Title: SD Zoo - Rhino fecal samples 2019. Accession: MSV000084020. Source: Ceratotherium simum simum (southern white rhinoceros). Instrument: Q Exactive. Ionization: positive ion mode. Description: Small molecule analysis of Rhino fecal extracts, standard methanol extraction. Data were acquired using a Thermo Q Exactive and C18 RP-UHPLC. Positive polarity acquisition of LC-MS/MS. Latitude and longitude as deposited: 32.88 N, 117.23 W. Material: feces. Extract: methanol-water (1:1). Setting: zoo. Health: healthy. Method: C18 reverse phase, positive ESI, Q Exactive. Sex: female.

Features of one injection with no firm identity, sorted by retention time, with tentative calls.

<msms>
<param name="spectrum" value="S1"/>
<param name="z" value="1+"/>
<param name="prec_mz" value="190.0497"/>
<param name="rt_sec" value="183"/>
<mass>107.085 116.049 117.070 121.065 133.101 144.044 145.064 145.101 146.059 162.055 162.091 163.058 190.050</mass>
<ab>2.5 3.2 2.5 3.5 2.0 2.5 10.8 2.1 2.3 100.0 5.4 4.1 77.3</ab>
<ann>"" "" "" "" "" "" "" "" "" "C9H8NO2+ loss of CO" "" "" "C10H8NO3+ precursor"</ann>
</msms>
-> Tentatively Kynurenic acid, O=C(O)c1cc(=O)c2ccccc2[nH]1 (C10H7NO3, [M+H]+). Class: Quinolines and derivatives. Estimated probability 0.53.
Candidates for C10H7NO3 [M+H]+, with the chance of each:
- Kynurenic acid, O=C(O)c1cc(=O)c2ccccc2[nH]1: 53%
- 8-hydroxy-2-quinolinecarboxylic acid, O=C(O)c1ccc2cccc(O)c2n1: 7%
- something else: 40%

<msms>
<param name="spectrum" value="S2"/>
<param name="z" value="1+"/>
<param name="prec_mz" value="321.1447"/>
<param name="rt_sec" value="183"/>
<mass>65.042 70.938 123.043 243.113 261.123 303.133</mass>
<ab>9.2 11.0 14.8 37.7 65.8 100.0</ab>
<ann>"" "" "" "C14H15N2O2+ loss of C2H6O3" "C14H17N2O3+ loss of C2H4O2" "C16H19N2O4+ loss of H2O"</ann>
</msms>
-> Likely formula C16H20N2O5 ([M+H]+, ion C16H21N2O5+). Estimated probability 0.79.

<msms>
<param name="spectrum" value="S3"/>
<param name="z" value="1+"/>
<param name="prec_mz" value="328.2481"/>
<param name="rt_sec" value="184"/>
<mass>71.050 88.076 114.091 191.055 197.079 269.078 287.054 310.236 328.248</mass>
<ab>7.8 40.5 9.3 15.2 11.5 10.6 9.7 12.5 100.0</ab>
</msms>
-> Ion formula probably C18H34NO4+.

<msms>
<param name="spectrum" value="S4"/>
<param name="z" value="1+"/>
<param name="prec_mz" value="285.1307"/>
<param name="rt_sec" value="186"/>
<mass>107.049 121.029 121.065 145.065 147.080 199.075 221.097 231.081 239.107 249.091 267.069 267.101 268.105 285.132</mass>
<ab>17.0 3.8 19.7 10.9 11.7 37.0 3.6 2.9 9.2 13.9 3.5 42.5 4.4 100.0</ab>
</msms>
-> Likely calcium adduct ion: CaC12H25N2OS+. Estimated probability 0.51.

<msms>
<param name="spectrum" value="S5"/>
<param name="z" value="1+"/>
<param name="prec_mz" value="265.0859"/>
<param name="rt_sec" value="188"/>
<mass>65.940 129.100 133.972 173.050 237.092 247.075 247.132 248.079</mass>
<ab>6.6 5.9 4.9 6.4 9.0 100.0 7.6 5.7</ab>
<ann>"" "" "" "" "C16H13O2+ loss of CO" "C17H11O2+ loss of H2O" "" ""</ann>
</msms>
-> Likely formula C17H12O3 ([M+H]+, ion C17H13O3+). A better scan would help confirm this. Estimated probability 0.75.

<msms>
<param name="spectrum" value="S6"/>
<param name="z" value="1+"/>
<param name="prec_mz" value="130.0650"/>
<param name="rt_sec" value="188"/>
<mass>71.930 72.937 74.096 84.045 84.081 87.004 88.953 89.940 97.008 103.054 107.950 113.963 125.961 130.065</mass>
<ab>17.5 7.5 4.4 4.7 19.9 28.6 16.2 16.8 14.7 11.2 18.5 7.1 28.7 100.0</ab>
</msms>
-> Ion formula probably C9H8N+. Much of the strong signal is not assigned to this ion.

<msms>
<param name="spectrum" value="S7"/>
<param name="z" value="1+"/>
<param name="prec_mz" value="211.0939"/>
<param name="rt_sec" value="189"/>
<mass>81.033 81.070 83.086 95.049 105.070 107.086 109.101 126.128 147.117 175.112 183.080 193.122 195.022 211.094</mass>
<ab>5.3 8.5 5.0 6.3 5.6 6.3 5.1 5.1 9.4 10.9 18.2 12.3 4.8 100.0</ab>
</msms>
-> Likely formula C9H16O4 ([M+Na]+, ion C9H16NaO4+).

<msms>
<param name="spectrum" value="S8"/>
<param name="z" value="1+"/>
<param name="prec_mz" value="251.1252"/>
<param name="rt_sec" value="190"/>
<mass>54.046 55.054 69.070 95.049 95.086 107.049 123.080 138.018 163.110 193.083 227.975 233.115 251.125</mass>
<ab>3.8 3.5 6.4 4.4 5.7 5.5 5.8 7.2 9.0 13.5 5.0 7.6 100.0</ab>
<ann>"" "C4H7+" "C5H9+" "C6H7O+" "C7H11+" "C7H7O+" "C8H11O+" "" "C9H16NaO+ loss of C3H4O3" "C9H14NaO3+ loss of C3H6O" "" "C12H18NaO3+ loss of H2O" "C12H20NaO4+ precursor"</ann>
</msms>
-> Ion formula probably C12H20NaO4+. Estimated probability 0.75.

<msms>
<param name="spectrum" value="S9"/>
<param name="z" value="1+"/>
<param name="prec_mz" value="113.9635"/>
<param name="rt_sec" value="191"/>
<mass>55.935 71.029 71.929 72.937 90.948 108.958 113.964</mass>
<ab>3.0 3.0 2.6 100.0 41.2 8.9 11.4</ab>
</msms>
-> Likely iron adduct ion: FeC2H4NO+. Estimated probability 0.97.

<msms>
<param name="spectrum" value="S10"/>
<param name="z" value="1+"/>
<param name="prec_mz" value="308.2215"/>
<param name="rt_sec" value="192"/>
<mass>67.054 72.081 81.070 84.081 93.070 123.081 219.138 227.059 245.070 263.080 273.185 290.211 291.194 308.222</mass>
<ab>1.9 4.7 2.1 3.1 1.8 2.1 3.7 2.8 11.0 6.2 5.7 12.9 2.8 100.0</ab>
<ann>"C5H7+" "C4H10N+" "C6H9+" "C5H10N+" "C7H9+" "C8H11O+" "C14H19O2+ loss of C4H11NO" "" "" "" "C18H25O2+ loss of H2O + NH3" "C18H28NO2+ loss of H2O" "" "C18H30NO3+ precursor"</ann>
</msms>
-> Ion formula probably C18H30NO3+. Estimated probability 0.74.

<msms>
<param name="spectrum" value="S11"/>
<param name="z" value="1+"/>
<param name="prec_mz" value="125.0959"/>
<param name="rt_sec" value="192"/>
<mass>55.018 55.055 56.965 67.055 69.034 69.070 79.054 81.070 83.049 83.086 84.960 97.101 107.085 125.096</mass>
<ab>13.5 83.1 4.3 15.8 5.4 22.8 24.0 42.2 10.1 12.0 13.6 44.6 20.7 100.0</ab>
<ann>"C3H3O+ loss of C5H10" "C4H7+ loss of C4H6O" "" "C5H7+ loss of C3H6O" "C4H5O+ loss of C4H8" "C5H9+ loss of C3H4O" "C6H7+ loss of C2H6O" "C6H9+ loss of C2H4O" "C5H7O+ loss of C3H6" "C6H11+ loss of C2H2O" "" "C7H13+ loss of CO" "C8H11+ loss of H2O" "C8H13O+ precursor"</ann>
</msms>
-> Likely formula C8H12O ([M+H]+, ion C8H13O+). Estimated probability 0.79.

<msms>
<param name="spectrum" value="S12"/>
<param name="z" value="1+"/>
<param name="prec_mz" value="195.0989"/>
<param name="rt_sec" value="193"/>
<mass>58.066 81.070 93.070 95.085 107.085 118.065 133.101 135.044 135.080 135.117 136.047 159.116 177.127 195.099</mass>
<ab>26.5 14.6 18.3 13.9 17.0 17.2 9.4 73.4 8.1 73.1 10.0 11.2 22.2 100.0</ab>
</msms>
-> Ion formula probably C9H16NaO3+. The call may need more than this one scan.

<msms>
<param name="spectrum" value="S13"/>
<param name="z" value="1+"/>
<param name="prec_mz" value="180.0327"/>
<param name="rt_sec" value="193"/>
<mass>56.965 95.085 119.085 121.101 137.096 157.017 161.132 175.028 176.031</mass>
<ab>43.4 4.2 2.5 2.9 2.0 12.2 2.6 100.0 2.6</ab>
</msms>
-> Likely calcium adduct ion: CaC7H10NO2+. Estimated probability 0.60.

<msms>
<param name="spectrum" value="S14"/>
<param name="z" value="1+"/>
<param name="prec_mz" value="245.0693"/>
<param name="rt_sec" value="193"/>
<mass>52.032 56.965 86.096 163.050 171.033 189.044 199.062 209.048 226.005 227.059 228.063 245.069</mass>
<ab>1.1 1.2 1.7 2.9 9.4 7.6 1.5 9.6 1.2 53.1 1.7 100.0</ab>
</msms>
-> Reads as metal adduct ion. Estimated probability 0.92.

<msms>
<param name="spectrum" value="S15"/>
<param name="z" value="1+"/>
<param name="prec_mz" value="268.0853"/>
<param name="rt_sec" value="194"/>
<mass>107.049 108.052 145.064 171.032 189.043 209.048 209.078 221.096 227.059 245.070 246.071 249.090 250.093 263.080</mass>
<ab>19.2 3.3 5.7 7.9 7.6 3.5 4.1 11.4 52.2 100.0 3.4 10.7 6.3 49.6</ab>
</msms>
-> Small ions: 145.064 C10H9O+, 107.049 C7H7O+. No formula scored well. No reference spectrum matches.

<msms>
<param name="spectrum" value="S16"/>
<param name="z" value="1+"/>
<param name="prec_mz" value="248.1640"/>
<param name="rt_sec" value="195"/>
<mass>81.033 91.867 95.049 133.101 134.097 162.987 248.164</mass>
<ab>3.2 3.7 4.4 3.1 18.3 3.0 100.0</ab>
<ann>"C5H5O+" "" "C6H7O+" "C10H13+" "C9H12N+" "" "C15H22NO2+ precursor"</ann>
</msms>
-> Likely formula C15H21NO2 ([M+H]+, ion C15H22NO2+). Estimated probability 0.75.

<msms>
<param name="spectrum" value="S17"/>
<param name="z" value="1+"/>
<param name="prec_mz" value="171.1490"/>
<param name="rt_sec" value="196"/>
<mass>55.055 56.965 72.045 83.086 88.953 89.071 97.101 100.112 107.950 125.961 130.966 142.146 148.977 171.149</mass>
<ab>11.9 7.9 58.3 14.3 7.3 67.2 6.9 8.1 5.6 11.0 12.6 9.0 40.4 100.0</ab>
<ann>"C4H7+" "" "C3H6NO+ loss of C6H13N" "C6H11+ loss of C3H8N2O" "" "C3H9N2O+ loss of C6H10" "C7H13+ loss of C2H6N2O" "C6H14N+ loss of C3H5NO" "" "" "" "" "" "C9H19N2O+ precursor"</ann>
</msms>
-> Tentatively 3-Cyclohexyl-1,1-dimethylurea, CN(C)C(=O)NC1CCCCC1 (C9H18N2O, [M+H]+). Estimated probability 0.57.
Candidates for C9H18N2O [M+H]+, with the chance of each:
- 3-Cyclohexyl-1,1-dimethylurea, CN(C)C(=O)NC1CCCCC1: 57%
- something else: 43%

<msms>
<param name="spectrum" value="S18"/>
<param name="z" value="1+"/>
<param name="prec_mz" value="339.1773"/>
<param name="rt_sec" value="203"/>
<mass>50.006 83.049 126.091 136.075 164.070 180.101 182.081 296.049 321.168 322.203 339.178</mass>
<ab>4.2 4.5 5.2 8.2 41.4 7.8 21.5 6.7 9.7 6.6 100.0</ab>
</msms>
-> Ion formula probably C16H28NaO6+. A better scan would help confirm this.

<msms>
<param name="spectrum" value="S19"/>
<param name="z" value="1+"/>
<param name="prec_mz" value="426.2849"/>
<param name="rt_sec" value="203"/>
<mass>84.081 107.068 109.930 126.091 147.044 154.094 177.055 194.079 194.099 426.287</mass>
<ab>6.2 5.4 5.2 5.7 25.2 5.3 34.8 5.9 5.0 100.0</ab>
<ann>"C5H10N+" "" "" "C7H12NO+" "C9H7O2+" "" "C10H9O3+" "" "" "C23H40NO6+ precursor"</ann>
</msms>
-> Ion formula probably C23H40NO6+. A better scan would help confirm this. Estimated probability 0.71.

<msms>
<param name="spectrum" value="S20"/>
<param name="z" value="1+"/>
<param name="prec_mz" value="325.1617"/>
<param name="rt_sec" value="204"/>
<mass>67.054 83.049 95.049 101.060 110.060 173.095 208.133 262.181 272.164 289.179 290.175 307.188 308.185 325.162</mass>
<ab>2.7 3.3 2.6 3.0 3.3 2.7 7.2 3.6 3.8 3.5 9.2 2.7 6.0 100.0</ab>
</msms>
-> Ion formula probably C15H26NaO6+. A better scan would help confirm this.

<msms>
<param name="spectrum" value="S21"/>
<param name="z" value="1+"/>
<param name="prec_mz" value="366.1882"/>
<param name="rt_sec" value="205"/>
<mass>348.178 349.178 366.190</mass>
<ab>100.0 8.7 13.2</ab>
<ann>"C17H27NNaO5+ loss of H2O" "" "C17H29NNaO6+ precursor"</ann>
</msms>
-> Ion formula probably C17H29NNaO6+. This ion alone may not settle the call. Estimated probability 0.64.

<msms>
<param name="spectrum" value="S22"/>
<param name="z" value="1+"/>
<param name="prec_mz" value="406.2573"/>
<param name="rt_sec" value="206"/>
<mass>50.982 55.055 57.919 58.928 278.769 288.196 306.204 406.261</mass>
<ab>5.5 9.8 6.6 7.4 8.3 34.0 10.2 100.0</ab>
<ann>"" "C4H7+" "" "" "" "C18H26NO2+" "" "C23H36NO5+ precursor"</ann>
</msms>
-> Ion formula probably C23H36NO5+. A better scan would help confirm this. Estimated probability 0.86.

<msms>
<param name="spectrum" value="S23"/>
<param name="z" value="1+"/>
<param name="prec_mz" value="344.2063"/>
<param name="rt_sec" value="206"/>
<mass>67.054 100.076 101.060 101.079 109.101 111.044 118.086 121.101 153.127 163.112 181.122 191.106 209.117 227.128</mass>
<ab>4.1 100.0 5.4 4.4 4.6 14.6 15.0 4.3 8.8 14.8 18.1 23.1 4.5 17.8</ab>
<ann>"C5H7+" "C5H10NO+" "C5H9O2+" "" "C8H13+" "C6H7O2+" "C5H12NO2+" "C9H13+" "C10H17O+" "C11H15O+" "C11H17O2+" "" "C12H17O3+" "C12H19O4+"</ann>
</msms>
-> Likely formula C17H29NO6 ([M+H]+, ion C17H30NO6+). Estimated probability 0.73.

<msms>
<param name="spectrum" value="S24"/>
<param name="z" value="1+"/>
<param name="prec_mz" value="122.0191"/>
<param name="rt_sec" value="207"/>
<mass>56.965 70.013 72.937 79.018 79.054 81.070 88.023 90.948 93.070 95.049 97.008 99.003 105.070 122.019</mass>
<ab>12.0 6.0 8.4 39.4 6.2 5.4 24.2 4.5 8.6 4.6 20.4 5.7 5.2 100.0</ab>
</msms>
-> No formula scored well. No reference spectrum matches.

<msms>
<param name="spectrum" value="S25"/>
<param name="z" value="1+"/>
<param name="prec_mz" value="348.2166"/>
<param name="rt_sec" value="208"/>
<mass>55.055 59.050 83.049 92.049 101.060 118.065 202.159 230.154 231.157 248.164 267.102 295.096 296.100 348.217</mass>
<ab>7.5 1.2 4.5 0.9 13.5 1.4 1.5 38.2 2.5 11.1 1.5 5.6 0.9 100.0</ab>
<ann>"C4H7+" "" "C5H7O+" "" "C5H9O2+" "" "" "C15H20NO+" "" "C15H22NO2+" "" "" "" "C20H30NO4+ precursor"</ann>
</msms>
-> Ion formula probably C20H30NO4+. Estimated probability 0.89.
Candidates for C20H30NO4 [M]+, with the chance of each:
- O=C(O)CCCCCCCC=Cc1cccc[n+]1CCCCC(=O)O (in silico): 13%
- O=C(O)CCCCCCCC=Cc1ccc[n+](CCCCC(=O)O)c1 (in silico): 4%
- something else: 83%

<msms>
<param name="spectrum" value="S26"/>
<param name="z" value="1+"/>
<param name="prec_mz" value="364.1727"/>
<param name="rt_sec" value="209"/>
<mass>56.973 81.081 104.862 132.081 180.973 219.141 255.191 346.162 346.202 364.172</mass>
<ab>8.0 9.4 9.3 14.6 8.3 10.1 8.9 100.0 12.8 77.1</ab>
<ann>"" "" "" "C9H10N+" "" "" "" "C17H25NNaO5+ loss of H2O" "" "C17H27NNaO6+ precursor"</ann>
</msms>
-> Ion formula probably C17H27NNaO6+. A better scan would help confirm this. Estimated probability 0.89.

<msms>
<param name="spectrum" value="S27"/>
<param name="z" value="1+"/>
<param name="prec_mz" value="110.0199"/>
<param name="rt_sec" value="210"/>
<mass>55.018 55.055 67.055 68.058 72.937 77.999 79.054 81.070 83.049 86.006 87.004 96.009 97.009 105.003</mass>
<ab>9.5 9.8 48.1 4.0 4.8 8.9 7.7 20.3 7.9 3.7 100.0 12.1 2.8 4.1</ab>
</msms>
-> Likely magnesium adduct ion: MgC2H4N3O+. A better scan would help confirm this. Estimated probability 0.90.

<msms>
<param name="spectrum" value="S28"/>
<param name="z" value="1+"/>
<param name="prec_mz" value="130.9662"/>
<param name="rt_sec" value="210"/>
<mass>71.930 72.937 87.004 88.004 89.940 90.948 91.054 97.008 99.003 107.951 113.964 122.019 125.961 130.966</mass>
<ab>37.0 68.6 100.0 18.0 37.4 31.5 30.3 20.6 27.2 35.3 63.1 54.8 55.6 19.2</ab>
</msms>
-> Likely iron adduct ion: FeC2H5NO2+. Estimated probability 0.97.

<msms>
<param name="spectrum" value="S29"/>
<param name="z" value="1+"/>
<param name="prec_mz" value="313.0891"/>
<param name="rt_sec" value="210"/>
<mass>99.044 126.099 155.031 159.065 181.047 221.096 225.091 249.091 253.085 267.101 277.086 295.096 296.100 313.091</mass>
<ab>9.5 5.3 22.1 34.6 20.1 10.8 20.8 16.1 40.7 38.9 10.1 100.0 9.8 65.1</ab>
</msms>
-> Likely formula C12H18O8 ([M+Na]+, ion C12H18NaO8+). Much of the strong signal is not assigned to this ion.
